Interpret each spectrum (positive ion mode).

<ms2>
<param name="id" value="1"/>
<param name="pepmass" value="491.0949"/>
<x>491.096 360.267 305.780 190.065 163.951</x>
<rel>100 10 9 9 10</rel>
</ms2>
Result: The ion is C21H24KO11+. Another ion of the same compound would help confirm this.

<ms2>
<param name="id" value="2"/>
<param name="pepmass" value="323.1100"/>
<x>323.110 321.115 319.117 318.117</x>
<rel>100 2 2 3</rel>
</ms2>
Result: The ion is C14H20NaO7+. Another ion of the same compound would help confirm this.

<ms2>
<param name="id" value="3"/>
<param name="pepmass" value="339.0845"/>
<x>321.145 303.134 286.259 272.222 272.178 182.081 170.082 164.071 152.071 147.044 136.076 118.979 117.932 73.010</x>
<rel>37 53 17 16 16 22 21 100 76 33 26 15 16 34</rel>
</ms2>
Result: The ion is C14H20KO7+. Another ion of the same compound would help confirm this. Much of the strong signal is not assigned to this ion.

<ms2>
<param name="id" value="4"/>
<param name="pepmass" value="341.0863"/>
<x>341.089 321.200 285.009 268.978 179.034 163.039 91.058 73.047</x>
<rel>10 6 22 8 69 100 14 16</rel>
<ann>"precursor" "" "" "" "C9H7O4+" "C9H7O3+" "" ""</ann>
</ms2>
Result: Tentatively Esculin, O=c1ccc2cc(OC3OC(CO)C(O)C(O)C3O)c(O)cc2o1 or a related isomer (C15H16O9, [M+H]+). This scan alone may not settle the call.
Candidates for C15H16O9 [M+H]+, with the chance of each: Esculin, O=c1ccc2cc(OC3OC(CO)C(O)C(O)C3O)c(O)cc2o1 19%; Cichoriin, O=c1ccc2cc(O)c(OC3OC(CO)C(O)C(O)C3O)cc2o1 4%; not listed 77%

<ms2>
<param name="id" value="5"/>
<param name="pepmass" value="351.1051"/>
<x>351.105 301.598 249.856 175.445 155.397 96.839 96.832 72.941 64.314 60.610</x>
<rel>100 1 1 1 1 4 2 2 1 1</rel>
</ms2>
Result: The ion is C15H20NaO8+. Another ion of the same compound would help confirm this.

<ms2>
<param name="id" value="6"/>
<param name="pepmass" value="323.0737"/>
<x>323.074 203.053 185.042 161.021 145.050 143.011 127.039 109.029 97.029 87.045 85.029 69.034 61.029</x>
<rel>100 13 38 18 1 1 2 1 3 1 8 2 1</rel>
<ann>"precursor" "C6H12NaO6+" "C6H10NaO5+" "C7H6NaO3+" "" "" "C6H7O3+" "" "C5H5O2+" "" "C4H5O2+" "C4H5O+" ""</ann>
</ms2>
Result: Tentatively Benzoic acid + 1O, O-Hex, O=C(O)c1ccccc1OC1OC(CO)C(O)C(O)C1O or a related isomer (C13H16O8, [M+Na]+).
Candidates for C13H16O8 [M+Na]+, with the chance of each: Benzoic acid + 1O, O-Hex, O=C(O)c1ccccc1OC1OC(CO)C(O)C(O)C1O 13%; glucosyl salicylate, O=C(OC1OC(CO)C(O)C(O)C1O)c1ccccc1O 6%; not listed 81%

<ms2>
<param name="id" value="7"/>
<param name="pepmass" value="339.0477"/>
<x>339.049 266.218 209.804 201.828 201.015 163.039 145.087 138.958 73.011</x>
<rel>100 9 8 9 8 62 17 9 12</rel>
<ann>"precursor" "" "" "" "" "C9H7O3+" "C7H13O3+" "" ""</ann>
</ms2>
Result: Tentatively Benzoic acid + 1O, O-Hex, O=C(O)c1ccc(OC2OC(CO)C(O)C(O)C2O)cc1 or a related isomer (C13H16O8, [M+K]+). Another ion of the same compound would help confirm this.

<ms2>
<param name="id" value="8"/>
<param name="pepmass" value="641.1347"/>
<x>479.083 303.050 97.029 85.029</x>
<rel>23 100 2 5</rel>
<ann>"C21H19O13+" "C15H11O7+" "" "C4H5O2+"</ann>
</ms2>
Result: Tentatively Nelumboside, O=C(O)C1OC(Oc2c(-c3ccc(O)c(O)c3)oc3cc(O)cc(O)c3c2=O)C(O)C(O)C1OC1OC(CO)C(O)C(O)C1O or a related isomer (C27H28O18, [M+H]+).

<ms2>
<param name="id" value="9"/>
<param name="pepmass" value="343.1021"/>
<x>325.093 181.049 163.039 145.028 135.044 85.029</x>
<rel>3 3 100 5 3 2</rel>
<ann>"" "" "C9H7O3+" "C9H5O2+" "" ""</ann>
</ms2>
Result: Tentatively Caffeic acid hexoside, O=C(C=Cc1ccc(O)c(O)c1)OC1OC(CO)C(O)C(O)C1O or a related isomer (C15H18O9, [M+H]+).
Candidates for C15H18O9 [M+H]+, with the chance of each: Caffeic acid hexoside, O=C(C=Cc1ccc(O)c(O)c1)OC1OC(CO)C(O)C(O)C1O 59%; Caffeic acid 3-glucoside, O=C(O)C=Cc1ccc(O)c(OC2OC(CO)C(O)C(O)C2O)c1 4%; not listed 37%

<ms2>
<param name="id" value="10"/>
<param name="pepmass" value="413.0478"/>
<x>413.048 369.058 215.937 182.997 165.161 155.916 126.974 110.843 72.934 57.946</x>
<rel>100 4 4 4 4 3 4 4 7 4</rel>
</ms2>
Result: The ion is C15H18KO11+. Another ion of the same compound would help confirm this.

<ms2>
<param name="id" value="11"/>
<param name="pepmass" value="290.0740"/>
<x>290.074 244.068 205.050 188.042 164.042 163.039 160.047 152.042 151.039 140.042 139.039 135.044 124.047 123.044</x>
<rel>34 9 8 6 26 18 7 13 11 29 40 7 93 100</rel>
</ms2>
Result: Likely formula C15H12O6 ([M+H]+, ion C15H13O6+). What was isolated is the M+1 isotope of that ion.

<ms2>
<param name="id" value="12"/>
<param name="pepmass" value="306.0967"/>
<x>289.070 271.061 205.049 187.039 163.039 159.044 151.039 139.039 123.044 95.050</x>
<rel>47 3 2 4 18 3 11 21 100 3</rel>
<ann>"C15H13O6+ (loss of NH3)" "" "" "" "C9H7O3+" "" "C8H7O3+" "C7H7O3+" "C7H7O2+" ""</ann>
</ms2>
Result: Likely formula C15H12O6 ([M+NH4]+, ion C15H16NO6+).

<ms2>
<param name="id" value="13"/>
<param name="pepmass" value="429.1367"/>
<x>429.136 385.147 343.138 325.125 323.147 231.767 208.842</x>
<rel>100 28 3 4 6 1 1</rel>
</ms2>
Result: Best ion formula, uncertain: C17H26NaO11+.

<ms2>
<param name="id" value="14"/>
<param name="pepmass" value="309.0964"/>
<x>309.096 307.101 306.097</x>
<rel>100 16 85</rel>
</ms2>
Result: Best ion formula, uncertain: C15H17O7+. This scan alone may not settle the call. Much of the strong signal is not assigned to this ion.

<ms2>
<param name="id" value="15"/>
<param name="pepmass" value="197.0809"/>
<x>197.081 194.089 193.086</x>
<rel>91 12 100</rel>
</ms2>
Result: The ion is C10H13O4+. This scan alone may not settle the call. Much of the strong signal is not assigned to this ion.

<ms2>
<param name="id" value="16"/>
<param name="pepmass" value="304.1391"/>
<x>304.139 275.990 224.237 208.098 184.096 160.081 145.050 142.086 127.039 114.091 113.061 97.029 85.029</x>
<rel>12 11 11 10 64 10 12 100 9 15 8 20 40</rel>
<ann>"precursor" "" "" "C11H14NO3+ (loss of C2H8O4)" "C9H14NO3+" "" "C6H9O4+" "C7H12NO2+" "C6H7O3+" "C6H12NO+" "C6H9O2+" "C5H5O2+" "C4H5O2+"</ann>
</ms2>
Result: Best ion formula, uncertain: C13H22NO7+.

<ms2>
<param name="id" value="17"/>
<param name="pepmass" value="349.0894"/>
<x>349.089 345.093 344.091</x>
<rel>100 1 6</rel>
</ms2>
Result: The ion is C15H18NaO8+. This scan alone may not settle the call.

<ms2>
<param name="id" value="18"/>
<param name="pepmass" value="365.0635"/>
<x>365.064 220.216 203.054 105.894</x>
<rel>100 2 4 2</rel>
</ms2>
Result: The ion is C15H18KO8+. Another ion of the same compound would help confirm this.

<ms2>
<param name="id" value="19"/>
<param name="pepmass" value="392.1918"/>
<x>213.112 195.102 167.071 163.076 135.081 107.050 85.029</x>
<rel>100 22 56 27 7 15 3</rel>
<ann>"C11H17O4+" "C11H15O3+" "C9H11O3+" "C10H11O2+" "C9H11O+" "C7H7O+" ""</ann>
</ms2>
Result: Tentatively Dihydrosyringin, COc1cc(CCCO)cc(OC)c1OC1OC(CO)C(O)C(O)C1O or a related isomer (C17H26O9, [M+NH4]+). Class: Organooxygen compounds.
Candidates for C17H26O9 [M+NH4]+, with the chance of each: Dihydrosyringin, COc1cc(CCCO)cc(OC)c1OC1OC(CO)C(O)C(O)C1O 60%; not listed 40%

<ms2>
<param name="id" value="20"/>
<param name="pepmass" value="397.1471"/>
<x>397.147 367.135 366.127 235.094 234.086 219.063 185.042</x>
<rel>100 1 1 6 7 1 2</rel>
<ann>"precursor" "" "" "C11H16NaO4+" "C11H15NaO4+•" "C10H12NaO4+" "C6H10NaO5+"</ann>
</ms2>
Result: Tentatively Dihydrosyringin, COc1cc(CCCO)cc(OC)c1OC1OC(CO)C(O)C(O)C1O or a related isomer (C17H26O9, [M+Na]+). Class: Organooxygen compounds.
Candidates for C17H26O9 [M+Na]+, with the chance of each: Dihydrosyringin, COc1cc(CCCO)cc(OC)c1OC1OC(CO)C(O)C(O)C1O 54%; not listed 46%

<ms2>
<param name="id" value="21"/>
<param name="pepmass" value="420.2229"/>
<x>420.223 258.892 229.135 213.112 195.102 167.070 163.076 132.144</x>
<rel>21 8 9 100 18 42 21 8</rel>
<ann>"precursor" "" "" "C11H17O4+" "C11H15O3+" "C9H11O3+" "C10H11O2+" ""</ann>
</ms2>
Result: Best ion formula, uncertain: C19H34NO9+.

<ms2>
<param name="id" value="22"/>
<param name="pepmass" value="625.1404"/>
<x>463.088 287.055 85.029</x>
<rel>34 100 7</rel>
<ann>"C21H19O12+" "C15H11O6+" "C4H5O2+"</ann>
</ms2>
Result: Tentatively Luteolin 7-glucuronide-3'-glucoside, O=C(O)C1OC(Oc2cc(O)c3c(=O)cc(-c4ccc(O)c(OC5OC(CO)C(O)C(O)C5O)c4)oc3c2)C(O)C(O)C1O or a related isomer (C27H28O17, [M+H]+). Class: Flavonoids.
Candidates for C27H28O17 [M+H]+, with the chance of each: Luteolin 7-glucuronide-3'-glucoside, O=C(O)C1OC(Oc2cc(O)c3c(=O)cc(-c4ccc(O)c(OC5OC(CO)C(O)C(O)C5O)c4)oc3c2)C(O)C(O)C1O 9%; Luteolin 4'-glucoside 7-galacturonide, O=C(O)C1OC(Oc2cc(O)c3c(=O)cc(-c4ccc(OC5OC(CO)C(O)C(O)C5O)c(O)c4)oc3c2)C(O)C(O)C1O 7%; not listed 84%

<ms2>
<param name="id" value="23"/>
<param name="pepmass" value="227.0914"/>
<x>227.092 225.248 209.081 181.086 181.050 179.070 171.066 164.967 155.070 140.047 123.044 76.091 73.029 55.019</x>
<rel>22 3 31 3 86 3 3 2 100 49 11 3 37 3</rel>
<ann>"precursor" "" "C11H13O4+ (loss of H2O)" "" "C9H9O4+ (loss of C2H6O)" "" "" "" "C8H11O3+ (loss of C3H4O2)" "C7H8O3+•" "C7H7O2+" "" "C3H5O2+" ""</ann>
</ms2>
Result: Likely COc1cc(C(=O)CCO)cc(OC)c1O (C11H14O5, [M+H]+). Class: Organooxygen compounds.
Candidates for C11H14O5 [M+H]+, with the chance of each: COc1cc(C(=O)CCO)cc(OC)c1O 73%; not listed 27%

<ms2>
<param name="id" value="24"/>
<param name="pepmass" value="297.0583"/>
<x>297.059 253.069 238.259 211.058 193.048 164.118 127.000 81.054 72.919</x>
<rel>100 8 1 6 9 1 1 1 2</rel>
<ann>"precursor" "C10H14NaO6+ (loss of CO2)" "" "C8H12NaO5+ (loss of C3H2O3)" "C8H10NaO4+" "" "C3H4NaO4+" "" ""</ann>
</ms2>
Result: Best ion formula, uncertain: C11H14NaO8+.

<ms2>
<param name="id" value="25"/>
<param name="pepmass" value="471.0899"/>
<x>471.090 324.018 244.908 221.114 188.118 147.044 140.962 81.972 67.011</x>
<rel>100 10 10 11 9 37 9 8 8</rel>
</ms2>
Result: The ion is C18H24KO12+. Another ion of the same compound would help confirm this.

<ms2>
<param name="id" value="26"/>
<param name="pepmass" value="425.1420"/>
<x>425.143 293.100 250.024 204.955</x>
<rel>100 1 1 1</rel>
<ann>"precursor" "C13H18NaO6+" "" ""</ann>
</ms2>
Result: Likely formula C18H26O10 ([M+Na]+, ion C18H26NaO10+).

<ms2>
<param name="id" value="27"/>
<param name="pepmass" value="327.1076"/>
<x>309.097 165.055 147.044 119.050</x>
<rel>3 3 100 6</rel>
<ann>"" "" "C9H7O2+" "C8H7O+"</ann>
</ms2>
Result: [M+H]+ of C15H18O8; probably Coumaroyl Hexoside, O=C(C=Cc1ccc(O)cc1)OC1OC(CO)C(O)C(O)C1O or a near isomer. Class: Cinnamic acids and derivatives.
Candidates for C15H18O8 [M+H]+, with the chance of each: Coumaroyl Hexoside, O=C(C=Cc1ccc(O)cc1)OC1OC(CO)C(O)C(O)C1O 32%; O=C(O)C=Cc1ccc(OC2OC(CO)C(O)C(O)C2O)cc1 7%; O=C(C=Cc1ccccc1O)OC1OC(CO)C(O)C(O)C1O 4%; O=C(C=Cc1ccc(O)cc1)OCC1OC(O)C(O)C(O)C1O 3%; O=c1ccc2c(o1)CC(OC1OC(CO)C(O)C(O)C1O)C=C2 3%; not listed 51%

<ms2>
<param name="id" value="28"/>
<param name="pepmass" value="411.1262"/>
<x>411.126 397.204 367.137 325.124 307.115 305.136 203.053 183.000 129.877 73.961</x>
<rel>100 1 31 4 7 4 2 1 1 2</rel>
<ann>"precursor" "" "C16H24NaO8+ (loss of CO2)" "" "C14H20NaO6+" "C15H22NaO5+" "C6H12NaO6+" "" "" ""</ann>
</ms2>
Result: Best ion formula, uncertain: C17H24NaO10+.

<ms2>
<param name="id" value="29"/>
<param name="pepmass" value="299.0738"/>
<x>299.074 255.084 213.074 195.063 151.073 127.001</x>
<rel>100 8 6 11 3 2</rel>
<ann>"precursor" "C10H16NaO6+ (loss of CO2)" "C8H14NaO5+ (loss of C3H2O3)" "C8H12NaO4+" "C7H12NaO2+" "C3H4NaO4+"</ann>
</ms2>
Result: Likely formula C11H16O8 ([M+Na]+, ion C11H16NaO8+).
